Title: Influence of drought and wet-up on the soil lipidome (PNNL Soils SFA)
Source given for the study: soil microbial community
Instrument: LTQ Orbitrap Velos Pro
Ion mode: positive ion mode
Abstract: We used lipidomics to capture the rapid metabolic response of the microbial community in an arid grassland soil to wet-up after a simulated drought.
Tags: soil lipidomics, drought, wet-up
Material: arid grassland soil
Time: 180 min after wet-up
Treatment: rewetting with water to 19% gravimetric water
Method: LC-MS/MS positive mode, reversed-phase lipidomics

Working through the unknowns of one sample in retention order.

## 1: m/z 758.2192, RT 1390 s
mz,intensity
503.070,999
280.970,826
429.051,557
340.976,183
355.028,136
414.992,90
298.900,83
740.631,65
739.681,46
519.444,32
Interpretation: Likely siloxane background ion. This scan alone may not settle the call.

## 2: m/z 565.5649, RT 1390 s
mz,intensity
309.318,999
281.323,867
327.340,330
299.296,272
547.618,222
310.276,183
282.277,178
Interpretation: Ion formula C36H73N2O2+; adduct and structure open. This scan alone may not settle the call. Some main peaks are unassigned, so the spectrum may be mixed.

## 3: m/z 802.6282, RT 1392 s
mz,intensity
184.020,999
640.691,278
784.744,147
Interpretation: Tentative composition C45H89NO8P+. This scan alone may not settle the call.

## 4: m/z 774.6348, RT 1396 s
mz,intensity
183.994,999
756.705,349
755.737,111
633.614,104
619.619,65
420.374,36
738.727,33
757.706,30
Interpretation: Tentative composition C44H89NO7P+.

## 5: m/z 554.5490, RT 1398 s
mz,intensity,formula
312.289,999,C19H38NO2+
284.258,279,C17H34NO2+
536.539,272,C35H70NO2+ (loss of H2O)
316.320,106,C19H42NO2+
340.320,53,C21H42NO2+
Interpretation: A weak lead: Cer 35:0;O2, C35H71NO3, [M+H]+.

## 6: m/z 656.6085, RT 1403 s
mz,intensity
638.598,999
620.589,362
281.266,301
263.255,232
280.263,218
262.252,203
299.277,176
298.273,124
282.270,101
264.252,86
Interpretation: Tentative composition C40H80NO5+. What was isolated is the M+2 isotope of that ion.

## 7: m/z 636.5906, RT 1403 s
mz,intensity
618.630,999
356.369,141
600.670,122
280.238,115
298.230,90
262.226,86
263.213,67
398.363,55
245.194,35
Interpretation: Ion formula C40H78NO4+; adduct and structure open. This scan alone may not settle the call. Some main peaks are unassigned, so the spectrum may be mixed.

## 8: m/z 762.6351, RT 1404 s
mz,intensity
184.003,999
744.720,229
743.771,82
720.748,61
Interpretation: Tentative composition C43H89NO7P+. This scan alone may not settle the call.

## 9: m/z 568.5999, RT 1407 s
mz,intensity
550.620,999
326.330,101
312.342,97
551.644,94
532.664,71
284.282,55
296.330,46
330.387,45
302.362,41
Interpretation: Likely inorganic or metal-containing ion. This scan alone may not settle the call.

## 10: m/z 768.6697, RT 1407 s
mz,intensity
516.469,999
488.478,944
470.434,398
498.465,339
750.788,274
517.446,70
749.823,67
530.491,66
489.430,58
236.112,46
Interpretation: Ion formula C46H90NO7+; adduct and structure open. This scan alone may not settle the call.

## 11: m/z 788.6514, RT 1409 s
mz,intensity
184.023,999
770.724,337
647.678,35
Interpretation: Tentative composition C45H91NO7P+. This scan alone may not settle the call.

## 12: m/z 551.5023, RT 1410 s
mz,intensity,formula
551.503,999,precursor
95.085,334,C7H11+
109.101,263,C8H13+
239.237,211,C16H31O+
123.117,165,C9H15+
97.101,110,C7H13+
137.132,76,C10H17+
111.116,51,C8H15+
221.226,44,C16H29+
151.148,39,C11H19+
Interpretation: Ion formula C35H67O4+; adduct and structure open.

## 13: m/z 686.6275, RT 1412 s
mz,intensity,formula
282.278,999,C18H36NO+
668.617,549,C41H82NO5+ (loss of H2O)
264.268,434,C18H34N+
650.607,433,C41H80NO4+ (loss of 2 H2O)
300.289,350,C18H38NO2+
632.596,226,C41H78NO3+ (loss of 3 H2O)
265.252,212,C18H33O+
252.268,155,C17H34N+
340.284,65,C20H38NO3+
318.299,57,C18H40NO3+
Interpretation: A weak lead: Cer 41:0;O5, C41H83NO6, [M+H]+.

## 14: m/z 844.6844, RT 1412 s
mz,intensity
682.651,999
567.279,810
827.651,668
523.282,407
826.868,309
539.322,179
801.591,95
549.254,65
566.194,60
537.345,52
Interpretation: Ion formula C48H94NO10+; adduct and structure open. This scan alone may not settle the call.

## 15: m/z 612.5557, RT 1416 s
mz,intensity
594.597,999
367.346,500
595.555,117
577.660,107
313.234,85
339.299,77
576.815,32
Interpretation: Likely inorganic or metal-containing ion. This scan alone may not settle the call.

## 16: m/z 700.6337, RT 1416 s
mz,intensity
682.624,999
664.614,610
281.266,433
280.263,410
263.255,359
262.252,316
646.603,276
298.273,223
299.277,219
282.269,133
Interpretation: Tentative composition C42H84NO6+. What was isolated is the M+2 isotope of that ion.

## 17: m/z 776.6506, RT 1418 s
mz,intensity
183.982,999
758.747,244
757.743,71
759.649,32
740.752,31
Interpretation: Tentative composition C44H91NO7P+. This scan alone may not settle the call. Some main peaks are unassigned, so the spectrum may be mixed.

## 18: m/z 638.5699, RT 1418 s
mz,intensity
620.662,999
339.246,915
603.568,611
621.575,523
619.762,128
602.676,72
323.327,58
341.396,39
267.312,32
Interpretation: Tentative composition C39H76NO5+. Some main peaks are unassigned, so the spectrum may be mixed.

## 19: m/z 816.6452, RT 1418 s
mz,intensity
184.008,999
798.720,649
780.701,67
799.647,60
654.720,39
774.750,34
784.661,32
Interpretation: Tentative composition C46H91NO8P+.

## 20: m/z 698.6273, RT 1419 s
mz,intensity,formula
280.263,999,C18H34NO+
680.617,927,C42H82NO5+ (loss of H2O)
262.252,901,C18H32N+
662.607,639,C42H80NO4+ (loss of 2 H2O)
298.273,481,C18H36NO2+
644.596,311,C42H78NO3+ (loss of 3 H2O)
263.236,234,C18H31O+
245.226,166,C18H29+
95.085,136,C7H11+
250.253,104,C17H32N+
Interpretation: C42H84NO6+; most likely C42H83NO6 as [M+H]+. No structure assigned.

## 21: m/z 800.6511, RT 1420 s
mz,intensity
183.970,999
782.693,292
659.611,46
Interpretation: Tentative composition C46H91NO7P+. This scan alone may not settle the call. Some main peaks are unassigned, so the spectrum may be mixed.

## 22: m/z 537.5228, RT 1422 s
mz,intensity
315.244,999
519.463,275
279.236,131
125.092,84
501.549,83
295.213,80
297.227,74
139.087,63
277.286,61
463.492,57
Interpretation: Tentative composition C35H69O3+. This scan alone may not settle the call.

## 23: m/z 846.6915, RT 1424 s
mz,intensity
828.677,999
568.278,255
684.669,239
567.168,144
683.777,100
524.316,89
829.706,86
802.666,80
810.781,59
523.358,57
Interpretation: Tentative composition C48H94NO10+. What was isolated is the M+2 isotope of that ion.

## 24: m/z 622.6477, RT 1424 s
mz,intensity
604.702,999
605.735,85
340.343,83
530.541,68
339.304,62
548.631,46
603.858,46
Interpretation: Likely inorganic or metal-containing ion. This scan alone may not settle the call.

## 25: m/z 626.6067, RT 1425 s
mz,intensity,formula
608.597,999,C39H78NO3+ (loss of H2O)
300.289,519,C18H38NO2+
282.278,484,C18H36NO+
264.268,313,C18H34N+
590.586,220,C39H76NO2+ (loss of 2 H2O)
318.299,209,C18H40NO3+
326.341,146,C21H44NO+
265.252,120,C18H33O+
268.263,56,C17H34NO+
286.273,54,C17H36NO2+
Interpretation: A weak lead: Cer 39:0;O3, C39H79NO4, [M+H]+.

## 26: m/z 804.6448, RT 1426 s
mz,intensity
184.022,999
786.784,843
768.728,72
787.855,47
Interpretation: Tentative composition C45H91NO8P+. This scan alone may not settle the call.

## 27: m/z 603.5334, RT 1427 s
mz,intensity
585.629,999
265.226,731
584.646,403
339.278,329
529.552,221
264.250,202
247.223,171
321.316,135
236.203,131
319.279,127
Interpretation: Ion formula C39H71O4+; adduct and structure open. This scan alone may not settle the call. Some main peaks are unassigned, so the spectrum may be mixed.

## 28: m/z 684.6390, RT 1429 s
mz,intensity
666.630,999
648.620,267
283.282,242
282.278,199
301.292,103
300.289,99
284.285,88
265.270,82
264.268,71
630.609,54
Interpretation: Ion formula C42H84NO5+; adduct and structure open. What was isolated is the M+2 isotope of that ion.

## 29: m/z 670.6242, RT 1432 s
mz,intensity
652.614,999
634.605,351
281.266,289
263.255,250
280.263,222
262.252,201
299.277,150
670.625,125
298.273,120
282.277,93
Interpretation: Tentative composition C41H82NO5+. What was isolated is the M+2 isotope of that ion.

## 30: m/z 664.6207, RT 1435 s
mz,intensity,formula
664.622,999,precursor
282.278,732,C18H36NO+
264.268,473,C18H34N+
300.289,456,C18H38NO2+
646.613,308,C42H80NO3+ (loss of H2O)
265.252,228,C18H33O+
252.268,108,C17H34N+
424.378,54,C26H50NO3+
628.603,51,C42H78NO2+ (loss of 2 H2O)
95.085,49,C7H11+
Interpretation: A weak lead: Cer 42:2;O3, C42H81NO4, [M+H]+.

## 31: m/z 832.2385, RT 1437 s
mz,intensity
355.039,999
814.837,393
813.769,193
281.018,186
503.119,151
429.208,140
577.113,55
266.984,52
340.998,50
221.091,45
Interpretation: Likely siloxane background ion. This scan alone may not settle the call.

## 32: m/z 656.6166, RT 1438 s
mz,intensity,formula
282.278,999,C18H36NO+
638.606,805,C40H80NO4+ (loss of H2O)
264.268,431,C18H34N+
300.289,424,C18H38NO2+
620.596,348,C40H78NO3+ (loss of 2 H2O)
265.252,171,C18H33O+
252.268,99,C17H34N+
356.351,82,C22H46NO2+
318.299,66,C18H40NO3+
602.586,57,C40H76NO2+ (loss of 3 H2O)
Interpretation: A weak lead: Cer 40:0;O4, C40H81NO5, [M+H]+.

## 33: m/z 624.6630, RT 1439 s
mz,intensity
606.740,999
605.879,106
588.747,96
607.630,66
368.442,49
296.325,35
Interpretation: Likely inorganic or metal-containing ion. This scan alone may not settle the call.

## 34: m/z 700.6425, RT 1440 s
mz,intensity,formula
282.279,999,C18H36NO+
264.268,443,C18H34N+
682.633,404,C42H84NO5+ (loss of H2O)
300.289,386,C18H38NO2+
664.623,317,C42H82NO4+ (loss of 2 H2O)
683.636,231,
265.253,223,C18H33O+
665.626,185,
283.282,179,
646.613,178,C42H80NO3+ (loss of 3 H2O)
Interpretation: C42H86NO6+; most likely C42H85NO6 as [M+H]+. No structure assigned.
